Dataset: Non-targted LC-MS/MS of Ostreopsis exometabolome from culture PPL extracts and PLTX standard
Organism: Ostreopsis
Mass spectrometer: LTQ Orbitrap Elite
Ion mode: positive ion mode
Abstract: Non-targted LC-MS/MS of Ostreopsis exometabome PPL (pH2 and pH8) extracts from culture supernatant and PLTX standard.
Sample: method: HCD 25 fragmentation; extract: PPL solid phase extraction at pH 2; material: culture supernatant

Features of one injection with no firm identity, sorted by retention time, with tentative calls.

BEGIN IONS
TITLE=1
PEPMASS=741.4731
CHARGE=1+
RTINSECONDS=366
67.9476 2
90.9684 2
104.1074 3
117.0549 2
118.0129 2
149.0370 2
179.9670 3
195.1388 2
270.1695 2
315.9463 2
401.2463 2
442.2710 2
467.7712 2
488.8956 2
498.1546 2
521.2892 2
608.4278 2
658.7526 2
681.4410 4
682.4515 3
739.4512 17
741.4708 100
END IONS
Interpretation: Fragments with one fitting formula: 117.0549 C5H9O3+, 104.1074 C5H14NO+.

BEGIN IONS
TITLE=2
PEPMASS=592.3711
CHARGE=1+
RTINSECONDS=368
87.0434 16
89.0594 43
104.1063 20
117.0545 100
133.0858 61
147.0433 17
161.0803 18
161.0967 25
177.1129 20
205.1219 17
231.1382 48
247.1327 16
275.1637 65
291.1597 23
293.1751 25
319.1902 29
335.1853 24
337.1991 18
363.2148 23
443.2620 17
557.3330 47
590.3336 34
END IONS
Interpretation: C29H54NO11+; most likely C29H50O11 as [M+NH4]+. No structure assigned. This scan alone may not settle the call. Confidence 0.76.
Annotated peaks: m/z 87.0434 C4H7O2+; m/z 89.0594 C4H9O2+; m/z 117.0545 C5H9O3+; m/z 147.0433 C9H7O2+; m/z 161.0803 C7H13O4+; m/z 161.0967 C11H13O+; m/z 205.1219 C13H17O2+; m/z 231.1382 C15H19O2+; m/z 247.1327 C15H19O3+; m/z 275.1637 C17H23O3+; m/z 291.1597 C17H23O4+; m/z 293.1751 C17H25O4+; m/z 319.1902 C19H27O4+; m/z 443.2620 C23H39O8+; m/z 557.3330 C29H49O10+ (loss of H2O + NH3)

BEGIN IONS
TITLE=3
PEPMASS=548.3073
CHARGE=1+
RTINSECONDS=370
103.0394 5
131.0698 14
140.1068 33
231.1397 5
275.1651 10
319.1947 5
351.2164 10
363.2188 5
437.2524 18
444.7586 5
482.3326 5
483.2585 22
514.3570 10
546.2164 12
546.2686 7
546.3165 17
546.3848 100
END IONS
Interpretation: Fragments with one fitting formula: 140.1068 C8H14NO+, 103.0394 C4H7O3+.

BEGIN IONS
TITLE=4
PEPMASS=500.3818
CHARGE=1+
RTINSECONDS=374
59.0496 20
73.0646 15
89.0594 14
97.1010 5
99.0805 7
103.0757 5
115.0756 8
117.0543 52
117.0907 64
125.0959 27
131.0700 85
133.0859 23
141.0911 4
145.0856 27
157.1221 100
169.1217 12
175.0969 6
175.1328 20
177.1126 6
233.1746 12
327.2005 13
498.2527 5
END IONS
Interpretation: Tentatively PPG (8), CC(O)COC(C)COC(C)COC(C)COC(C)COC(C)COC(C)COC(C)CO (C24H50O9, [M+NH4]+). This scan alone may not settle the call. Confidence 0.68.
Structure candidates for C24H50O9 [M+NH4]+, most likely first: PPG (8), CC(O)COC(C)COC(C)COC(C)COC(C)COC(C)COC(C)COC(C)CO (0.68); none of these (0.32)
Annotated peaks: m/z 59.0496 C3H7O+; m/z 73.0646 C4H9O+; m/z 89.0594 C4H9O2+; m/z 97.1010 C7H13+; m/z 99.0805 C6H11O+; m/z 103.0757 C5H11O2+; m/z 115.0756 C6H11O2+; m/z 117.0543 C5H9O3+; m/z 117.0907 C6H13O2+; m/z 125.0959 C8H13O+; m/z 131.0700 C6H11O3+; m/z 141.0911 C8H13O2+; m/z 145.0856 C7H13O3+; m/z 157.1221 C9H17O2+; m/z 169.1217 C10H17O2+; m/z 175.0969 C8H15O4+; m/z 175.1328 C9H19O3+; m/z 177.1126 C8H17O4+; m/z 233.1746 C12H25O4+; m/z 327.2005 C14H31O8+

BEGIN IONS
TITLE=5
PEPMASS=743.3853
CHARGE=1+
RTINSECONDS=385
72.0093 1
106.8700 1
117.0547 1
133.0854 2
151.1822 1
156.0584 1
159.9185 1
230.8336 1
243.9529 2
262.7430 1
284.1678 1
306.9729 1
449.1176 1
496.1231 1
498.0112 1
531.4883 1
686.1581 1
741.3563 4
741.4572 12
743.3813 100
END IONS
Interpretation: Tentative composition C35H60NaO15+. Another ion of the same compound would help confirm this.

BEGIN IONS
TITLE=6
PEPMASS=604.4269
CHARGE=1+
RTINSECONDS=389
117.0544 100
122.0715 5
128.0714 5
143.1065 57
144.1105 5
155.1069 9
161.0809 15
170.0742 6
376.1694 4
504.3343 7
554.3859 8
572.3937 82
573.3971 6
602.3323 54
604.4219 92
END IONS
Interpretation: Fragments with one fitting formula: 155.1069 C9H15O2+, 143.1065 C8H15O2+, 117.0544 C5H9O3+.

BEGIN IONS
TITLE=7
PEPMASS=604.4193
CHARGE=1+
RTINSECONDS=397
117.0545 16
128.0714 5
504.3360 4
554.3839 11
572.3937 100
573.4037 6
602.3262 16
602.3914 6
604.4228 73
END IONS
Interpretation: Neutral losses: CH4O to 572.3937. Fragments with one fitting formula: 117.0545 C5H9O3+. Tentative formulas, best first: C35H58NO7+ (score 0.37, explains 50%).

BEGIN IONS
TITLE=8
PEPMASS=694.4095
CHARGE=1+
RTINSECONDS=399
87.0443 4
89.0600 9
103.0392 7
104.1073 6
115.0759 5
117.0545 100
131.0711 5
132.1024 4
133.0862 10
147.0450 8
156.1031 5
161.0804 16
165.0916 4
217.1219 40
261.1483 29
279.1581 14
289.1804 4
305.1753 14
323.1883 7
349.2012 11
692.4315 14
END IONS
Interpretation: Fragments with one fitting formula: 117.0545 C5H9O3+, 115.0759 C6H11O2+, 104.1073 C5H14NO+, 103.0392 C4H7O3+, 89.0600 C4H9O2+. Tentative formulas, best first: C36H60N3O8S+ (score 0.13, explains 85%).

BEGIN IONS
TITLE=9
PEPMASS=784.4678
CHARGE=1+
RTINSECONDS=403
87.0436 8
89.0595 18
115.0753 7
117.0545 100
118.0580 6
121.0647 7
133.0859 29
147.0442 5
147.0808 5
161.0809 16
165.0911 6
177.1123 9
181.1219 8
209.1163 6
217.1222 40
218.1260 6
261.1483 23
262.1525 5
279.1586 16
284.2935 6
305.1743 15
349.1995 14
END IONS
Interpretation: Fragments with one fitting formula: 121.0647 C8H9O+, 117.0545 C5H9O3+, 115.0753 C6H11O2+, 89.0595 C4H9O2+, 87.0436 C4H7O2+.

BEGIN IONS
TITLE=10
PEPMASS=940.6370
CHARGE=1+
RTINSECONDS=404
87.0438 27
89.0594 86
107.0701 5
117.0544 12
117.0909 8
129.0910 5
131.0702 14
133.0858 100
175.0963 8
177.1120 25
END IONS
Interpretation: Fragments with one fitting formula: 131.0702 C6H11O3+, 129.0910 C7H13O2+, 117.0909 C6H13O2+, 117.0544 C5H9O3+, 89.0594 C4H9O2+, 87.0438 C4H7O2+.

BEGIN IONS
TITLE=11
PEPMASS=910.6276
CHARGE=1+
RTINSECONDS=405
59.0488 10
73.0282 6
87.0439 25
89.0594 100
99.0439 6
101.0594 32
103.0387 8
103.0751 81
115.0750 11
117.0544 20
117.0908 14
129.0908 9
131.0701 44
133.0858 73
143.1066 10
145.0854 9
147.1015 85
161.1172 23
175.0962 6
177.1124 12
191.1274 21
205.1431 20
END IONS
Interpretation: Fragments with one fitting formula: 161.1172 C8H17O3+, 147.1015 C7H15O3+, 143.1066 C8H15O2+, 131.0701 C6H11O3+, 129.0908 C7H13O2+, 117.0908 C6H13O2+, 117.0544 C5H9O3+, 103.0387 C4H7O3+, 99.0439 C5H7O2+, 89.0594 C4H9O2+, 87.0439 C4H7O2+, 73.0282 C3H5O2+, 59.0488 C3H7O+.

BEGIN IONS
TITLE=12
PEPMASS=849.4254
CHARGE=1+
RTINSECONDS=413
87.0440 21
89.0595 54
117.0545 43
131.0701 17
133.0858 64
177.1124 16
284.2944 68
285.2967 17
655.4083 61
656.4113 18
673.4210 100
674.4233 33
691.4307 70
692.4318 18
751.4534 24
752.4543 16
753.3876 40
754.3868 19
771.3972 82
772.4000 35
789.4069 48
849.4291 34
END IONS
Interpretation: Fragments with one fitting formula: 131.0701 C6H11O3+, 117.0545 C5H9O3+, 89.0595 C4H9O2+, 87.0440 C4H7O2+.

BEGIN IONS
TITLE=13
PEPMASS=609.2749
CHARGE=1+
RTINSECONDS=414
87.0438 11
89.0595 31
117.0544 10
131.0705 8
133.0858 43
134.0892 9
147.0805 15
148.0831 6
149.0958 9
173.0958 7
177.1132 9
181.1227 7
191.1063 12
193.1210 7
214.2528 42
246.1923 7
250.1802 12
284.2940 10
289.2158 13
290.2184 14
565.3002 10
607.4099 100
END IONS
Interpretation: Fragments with one fitting formula: 149.0958 C10H13O+, 131.0705 C6H11O3+, 117.0544 C5H9O3+, 89.0595 C4H9O2+, 87.0438 C4H7O2+.

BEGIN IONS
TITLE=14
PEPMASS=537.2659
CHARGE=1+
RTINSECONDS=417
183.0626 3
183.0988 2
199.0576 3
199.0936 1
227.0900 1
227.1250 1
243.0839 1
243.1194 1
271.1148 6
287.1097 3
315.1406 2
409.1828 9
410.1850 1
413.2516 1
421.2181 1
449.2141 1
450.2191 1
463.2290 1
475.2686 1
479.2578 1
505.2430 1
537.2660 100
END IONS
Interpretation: C26H42NaO10+; most likely C26H42O10 as [M+Na]+. No structure assigned. Another ion of the same compound would help confirm this. Confidence 0.88.
Annotated peaks: m/z 183.0626 C7H12NaO4+; m/z 183.0988 C8H16NaO3+; m/z 199.0576 C7H12NaO5+; m/z 199.0936 C8H16NaO4+; m/z 227.0900 C11H15O5+; m/z 227.1250 C10H20NaO4+; m/z 243.0839 C9H16NaO6+; m/z 243.1194 C10H20NaO5+; m/z 271.1148 C11H20NaO6+; m/z 287.1097 C11H20NaO7+; m/z 315.1406 C13H24NaO7+; m/z 409.1828 C19H30NaO8+; m/z 421.2181 C21H34NaO7+; m/z 463.2290 C23H36NaO8+ (loss of C3H6O2); m/z 537.2660 precursor

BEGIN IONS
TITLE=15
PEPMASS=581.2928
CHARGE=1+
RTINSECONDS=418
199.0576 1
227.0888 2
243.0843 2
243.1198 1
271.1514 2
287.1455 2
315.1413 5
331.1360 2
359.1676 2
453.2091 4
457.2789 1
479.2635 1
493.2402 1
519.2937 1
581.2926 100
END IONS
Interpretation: Tentative composition C28H46NaO11+. Confidence 0.57.
Annotated peaks: m/z 199.0576 C7H12NaO5+; m/z 227.0888 C9H16NaO5+; m/z 243.0843 C9H16NaO6+; m/z 243.1198 C10H20NaO5+; m/z 271.1514 C12H24NaO5+; m/z 287.1455 C12H24NaO6+; m/z 315.1413 C13H24NaO7+; m/z 331.1360 C13H24NaO8+; m/z 457.2789 C24H41O8+; m/z 479.2635 C26H39O8+; m/z 519.2937 C27H44NaO8+ (loss of CH2O3); m/z 581.2926 precursor

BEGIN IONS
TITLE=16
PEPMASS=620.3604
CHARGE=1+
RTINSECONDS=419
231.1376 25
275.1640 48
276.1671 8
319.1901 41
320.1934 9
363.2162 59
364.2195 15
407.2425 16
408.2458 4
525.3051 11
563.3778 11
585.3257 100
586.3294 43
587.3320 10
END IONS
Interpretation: C30H54NO12+; most likely C30H50O12 as [M+NH4]+. No structure assigned. This scan alone may not settle the call. Confidence 0.92.
Annotated peaks: m/z 231.1376 C15H19O2+; m/z 275.1640 C17H23O3+; m/z 319.1901 C19H27O4+; m/z 525.3051 C28H45O9+ (loss of C2H9NO3); m/z 585.3257 C30H49O11+ (loss of H2O + NH3)

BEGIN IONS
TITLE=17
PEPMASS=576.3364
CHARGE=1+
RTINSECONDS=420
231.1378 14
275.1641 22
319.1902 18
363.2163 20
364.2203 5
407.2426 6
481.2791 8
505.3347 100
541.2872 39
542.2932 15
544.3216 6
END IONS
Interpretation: C28H50NO11+; most likely C28H46O11 as [M+NH4]+. No structure assigned. This scan alone may not settle the call. Confidence 0.90.
Annotated peaks: m/z 231.1378 C15H19O2+; m/z 275.1641 C17H23O3+; m/z 481.2791 C26H41O8+ (loss of C2H9NO3); m/z 505.3347 C26H49O9+ (loss of C2HNO2)

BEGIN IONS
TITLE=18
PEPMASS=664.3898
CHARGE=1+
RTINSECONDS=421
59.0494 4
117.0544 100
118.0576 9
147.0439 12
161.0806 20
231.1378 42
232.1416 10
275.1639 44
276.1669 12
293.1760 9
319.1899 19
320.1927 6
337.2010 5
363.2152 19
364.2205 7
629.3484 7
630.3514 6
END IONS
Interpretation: Tentative composition C32H58NO13+. Confidence 0.51.
Annotated peaks: m/z 59.0494 C3H7O+; m/z 117.0544 C5H9O3+; m/z 147.0439 C9H7O2+; m/z 161.0806 C7H13O4+; m/z 231.1378 C15H19O2+; m/z 275.1639 C17H23O3+; m/z 319.1899 C19H27O4+; m/z 337.2010 C19H29O5+; m/z 363.2152 C21H31O5+

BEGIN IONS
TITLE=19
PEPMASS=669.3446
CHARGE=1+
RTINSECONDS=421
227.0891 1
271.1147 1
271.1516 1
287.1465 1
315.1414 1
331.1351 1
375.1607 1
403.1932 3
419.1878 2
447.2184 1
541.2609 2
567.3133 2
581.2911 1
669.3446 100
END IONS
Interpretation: Tentative formulas, best first: C32H54NaO13+ (score 0.47, explains 100%).

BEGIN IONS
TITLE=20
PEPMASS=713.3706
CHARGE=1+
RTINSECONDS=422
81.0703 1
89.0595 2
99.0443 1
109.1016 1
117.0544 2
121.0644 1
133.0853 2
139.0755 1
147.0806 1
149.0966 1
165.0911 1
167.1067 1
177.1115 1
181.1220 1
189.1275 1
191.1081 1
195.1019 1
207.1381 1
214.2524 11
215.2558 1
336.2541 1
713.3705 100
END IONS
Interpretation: Fragments with one fitting formula: 149.0966 C10H13O+, 139.0755 C8H11O2+, 117.0544 C5H9O3+, 109.1016 C8H13+, 99.0443 C5H7O2+, 89.0595 C4H9O2+, 81.0703 C6H9+. Tentative formulas, best first: C31H57N2O16+ (score 0.13, explains 91%).

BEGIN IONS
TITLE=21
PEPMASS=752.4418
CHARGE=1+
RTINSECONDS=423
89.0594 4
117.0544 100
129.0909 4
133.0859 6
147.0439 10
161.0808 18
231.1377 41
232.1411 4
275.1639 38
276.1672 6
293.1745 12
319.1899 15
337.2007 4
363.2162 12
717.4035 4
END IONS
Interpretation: Fragments with one fitting formula: 117.0544 C5H9O3+.

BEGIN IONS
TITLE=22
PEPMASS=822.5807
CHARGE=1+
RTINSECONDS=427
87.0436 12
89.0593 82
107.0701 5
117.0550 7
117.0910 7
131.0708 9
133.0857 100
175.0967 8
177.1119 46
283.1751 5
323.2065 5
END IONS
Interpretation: C39H84NO16+; most likely C39H80O16 as [M+NH4]+. No structure assigned. Confidence 0.73.
Structure candidates for C39H80O16 [M+NH4]+, most likely first: CCCCCCCCCOCCOCCOCCOCCOCCOCCOCCOCCOCCOCCOCCOCCOCCOCCOCCO (0.34); CCCCCCC(C)COCCOCCOCCOCCOCCOCCOCCOCCOCCOCCOCCOCCOCCOCCOCCO (in silico) (0.03); none of these (0.63)
Annotated peaks: m/z 87.0436 C4H7O2+; m/z 89.0593 C4H9O2+; m/z 107.0701 C4H11O3+; m/z 117.0550 C5H9O3+; m/z 117.0910 C6H13O2+; m/z 131.0708 C6H11O3+; m/z 175.0967 C8H15O4+; m/z 177.1119 C8H17O4+; m/z 283.1751 C12H27O7+; m/z 323.2065 C15H31O7+
